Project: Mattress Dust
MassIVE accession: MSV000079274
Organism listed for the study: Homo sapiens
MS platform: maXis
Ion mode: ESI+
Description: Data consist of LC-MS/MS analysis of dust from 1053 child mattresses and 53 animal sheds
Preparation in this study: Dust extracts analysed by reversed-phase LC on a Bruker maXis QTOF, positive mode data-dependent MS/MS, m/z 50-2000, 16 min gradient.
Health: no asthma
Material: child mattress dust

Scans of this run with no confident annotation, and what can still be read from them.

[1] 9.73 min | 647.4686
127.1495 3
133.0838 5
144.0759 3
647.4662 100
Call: Ion formula probably C33H68NaO10+. Another ion of the same compound would help confirm this.

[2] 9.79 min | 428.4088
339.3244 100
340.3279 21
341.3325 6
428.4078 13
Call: Ion C26H54NO3+, likely [M]+ of C26H54NO3; structure open. (p = 0.81).
Peak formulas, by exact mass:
- 339.3244 = C22H43O2+ loss of C4H11NO
- 428.4078 = C26H54NO3+ precursor
Possible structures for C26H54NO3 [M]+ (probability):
- 17% CCCCCCCCCCCCCCCCCCCC(=O)OCC[N+](C)(C)CCO (in silico)
- 83% not listed

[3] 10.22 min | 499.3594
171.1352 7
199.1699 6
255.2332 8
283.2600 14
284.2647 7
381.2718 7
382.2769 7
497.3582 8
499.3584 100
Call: Ion C26H52NaO7+, likely [M+Na]+ of C26H52O7; structure open. Class: Fatty Acyls. This scan alone may not settle the call. (p = 0.73).
Peak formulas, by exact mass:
- 199.1699 = C12H23O2+
- 255.2332 = C16H31O2+
- 283.2600 = C18H35O2+
- 499.3584 = C26H52NaO7+ precursor
Possible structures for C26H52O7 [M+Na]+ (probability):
- 33% CCCCCCCCCCCCCCCC(=O)OCCOCCOCCOCCOCCO
- 5% CCCCCCCCOCCOCCOCCOCCOCCOC(=O)CCCCCCC
- 62% not listed

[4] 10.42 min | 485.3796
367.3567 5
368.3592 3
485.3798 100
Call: Ion C26H54NaO6+, likely [M+Na]+ of C26H54O6; structure open. Class: Organooxygen compounds. Another ion of the same compound would help confirm this. (p = 0.91).
Peak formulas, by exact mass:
- 367.3567 = C24H47O2+
- 485.3798 = C26H54NaO6+ precursor

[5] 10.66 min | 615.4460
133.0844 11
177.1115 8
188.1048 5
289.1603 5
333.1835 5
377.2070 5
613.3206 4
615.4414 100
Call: Ion C32H64NaO9+, likely [M+Na]+ of C32H64O9; structure open. Another ion of the same compound would help confirm this. (p = 0.82)

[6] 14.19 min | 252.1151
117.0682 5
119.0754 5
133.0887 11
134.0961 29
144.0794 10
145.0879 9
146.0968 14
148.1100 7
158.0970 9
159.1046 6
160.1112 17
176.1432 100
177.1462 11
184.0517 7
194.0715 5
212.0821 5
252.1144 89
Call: By mass alone: 146.0968 C10H12N+. Formula candidates: C14H19ClNO+ (84% of fragment height); C12H18N3OS+ (81% of fragment height).

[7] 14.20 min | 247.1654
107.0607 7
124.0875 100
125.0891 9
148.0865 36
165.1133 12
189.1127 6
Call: Ion formula probably C12H19N6+. (p = 0.74).
Peak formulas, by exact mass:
- 107.0607 = C6H7N2+
- 124.0875 = C6H10N3+
- 148.0865 = C8H10N3+ loss of C4H9N3
- 165.1133 = C8H13N4+ loss of C4H6N2
- 189.1127 = C10H13N4+ loss of C2H6N2
